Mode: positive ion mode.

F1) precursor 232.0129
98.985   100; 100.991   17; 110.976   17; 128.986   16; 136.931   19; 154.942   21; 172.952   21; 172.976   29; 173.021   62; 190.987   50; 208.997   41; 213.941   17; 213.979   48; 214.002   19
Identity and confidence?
Likely inorganic or metal-containing ion. (p = 0.80). Retention 235 s.

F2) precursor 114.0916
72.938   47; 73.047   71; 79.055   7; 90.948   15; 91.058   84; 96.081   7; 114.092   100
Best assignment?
Ion formula C6H12NO+; adduct and structure open. This scan alone may not settle the call. Much of the strong signal is not assigned to this ion. Retention 236 s.

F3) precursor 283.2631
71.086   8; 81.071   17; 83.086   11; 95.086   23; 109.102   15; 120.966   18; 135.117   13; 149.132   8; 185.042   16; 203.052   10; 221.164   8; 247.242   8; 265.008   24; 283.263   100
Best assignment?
Losses from the precursor: 2 H2O to 247.242. Ion formula C18H35O2+; adduct and structure open. (p = 1.00). Retention 237 s.

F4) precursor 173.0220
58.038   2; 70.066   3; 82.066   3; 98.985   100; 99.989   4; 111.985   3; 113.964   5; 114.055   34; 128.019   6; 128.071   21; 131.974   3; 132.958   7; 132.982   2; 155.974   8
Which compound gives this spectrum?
Likely formula C3H9O6P ([M+H]+, ion C3H10O6P+). (p = 0.86). Retention 237 s.
Structure candidates for C3H9O6P [M+H]+, most likely first: 0.19 Glycerol 2-phosphate, O=P(O)(O)OC(CO)CO; 0.04 Glycerol 3-phosphate, O=P(O)(O)OCC(O)CO; 0.77 not listed

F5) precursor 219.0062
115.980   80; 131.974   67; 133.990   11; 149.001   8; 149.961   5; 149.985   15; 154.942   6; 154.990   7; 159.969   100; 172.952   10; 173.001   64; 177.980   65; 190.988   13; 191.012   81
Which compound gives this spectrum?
Likely inorganic or metal-containing ion. (p = 0.80). Retention 239 s.

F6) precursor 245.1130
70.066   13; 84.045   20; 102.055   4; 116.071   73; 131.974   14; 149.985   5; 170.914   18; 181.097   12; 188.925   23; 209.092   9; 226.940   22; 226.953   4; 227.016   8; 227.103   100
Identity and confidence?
Losses from the precursor: H2O to 227.103, CH2O2 + H2O to 181.097, C5H7NO3 to 116.071. Tentatively Glu-Pro, NC(CCC(=O)O)C(=O)N1CCCC1C(=O)O or a related isomer (C10H16N2O5, [M+H]+). Likely class: Carboxylic acids and derivatives. (p = 0.52). Retention 239 s.
Structure candidates for C10H16N2O5 [M+H]+, most likely first: 0.52 Glu-Pro, NC(CCC(=O)O)C(=O)N1CCCC1C(=O)O; 0.48 not listed

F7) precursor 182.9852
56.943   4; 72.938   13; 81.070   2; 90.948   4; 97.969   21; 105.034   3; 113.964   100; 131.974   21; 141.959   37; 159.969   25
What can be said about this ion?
Likely inorganic or metal-containing ion. (p = 0.80). Retention 243 s.

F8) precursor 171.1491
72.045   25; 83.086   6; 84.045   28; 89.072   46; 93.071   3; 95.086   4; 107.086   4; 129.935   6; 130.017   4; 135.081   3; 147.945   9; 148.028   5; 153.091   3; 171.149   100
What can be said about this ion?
Likely formula C9H18N2O ([M+H]+, ion C9H19N2O+). (p = 0.82). Retention 244 s.
Structure candidates for C9H18N2O [M+H]+, most likely first: 0.25 3-Cyclohexyl-1,1-dimethylurea, CN(C)C(=O)NC1CCCCC1; 0.75 not listed

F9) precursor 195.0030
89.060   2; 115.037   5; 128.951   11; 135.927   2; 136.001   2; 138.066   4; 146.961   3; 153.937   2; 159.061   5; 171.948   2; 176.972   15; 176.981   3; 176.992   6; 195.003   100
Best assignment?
Losses from the precursor: H2O to 176.992, HPO3 to 115.037. Ion formula C3H9NaO6P+; adduct and structure open. Retention 244 s.

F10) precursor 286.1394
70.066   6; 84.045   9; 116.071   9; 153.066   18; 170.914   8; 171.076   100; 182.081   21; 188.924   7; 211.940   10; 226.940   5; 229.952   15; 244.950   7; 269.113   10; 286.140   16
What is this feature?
Losses from the precursor: NH3 to 269.113. Likely formula C12H19N3O5 ([M+H]+, ion C12H20N3O5+). (p = 0.85). Retention 245 s.

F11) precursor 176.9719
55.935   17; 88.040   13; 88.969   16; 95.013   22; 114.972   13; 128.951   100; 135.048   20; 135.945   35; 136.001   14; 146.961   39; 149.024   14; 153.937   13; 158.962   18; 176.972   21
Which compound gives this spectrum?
Likely inorganic or metal-containing ion. (p = 0.80). Retention 246 s.

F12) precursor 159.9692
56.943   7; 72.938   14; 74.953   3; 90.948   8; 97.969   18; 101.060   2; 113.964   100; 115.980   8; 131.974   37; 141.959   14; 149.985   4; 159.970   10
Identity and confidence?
Likely inorganic or metal-containing ion. (p = 0.80). Retention 246 s.

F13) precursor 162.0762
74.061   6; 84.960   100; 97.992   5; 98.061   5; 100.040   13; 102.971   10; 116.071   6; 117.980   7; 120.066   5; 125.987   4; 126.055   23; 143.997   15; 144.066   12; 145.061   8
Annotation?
Losses from the precursor: H2O to 144.066, 2 H2O to 126.055. Likely formula C6H11NO4 ([M+H]+, ion C6H12NO4+). Much of the strong signal is not assigned to this ion. Retention 247 s.

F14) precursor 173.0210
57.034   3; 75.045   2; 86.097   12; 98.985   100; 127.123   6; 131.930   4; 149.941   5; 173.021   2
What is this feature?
No formula scored well. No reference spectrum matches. Retention 248 s.

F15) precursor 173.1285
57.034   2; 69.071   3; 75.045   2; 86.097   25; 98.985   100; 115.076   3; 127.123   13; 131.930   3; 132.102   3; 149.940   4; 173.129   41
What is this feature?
Losses from the precursor: CH2O2 to 127.123. Ion formula C8H17N2O2+; adduct and structure open. This scan alone may not settle the call. Much of the strong signal is not assigned to this ion. Retention 248 s.

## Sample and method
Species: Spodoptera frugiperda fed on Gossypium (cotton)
Acquired on: Q Exactive
Preparation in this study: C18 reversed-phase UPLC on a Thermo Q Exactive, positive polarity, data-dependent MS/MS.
Material: larval midgut content
Method: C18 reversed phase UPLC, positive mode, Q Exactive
Study: Massive Cotton pos gutcontent faeces
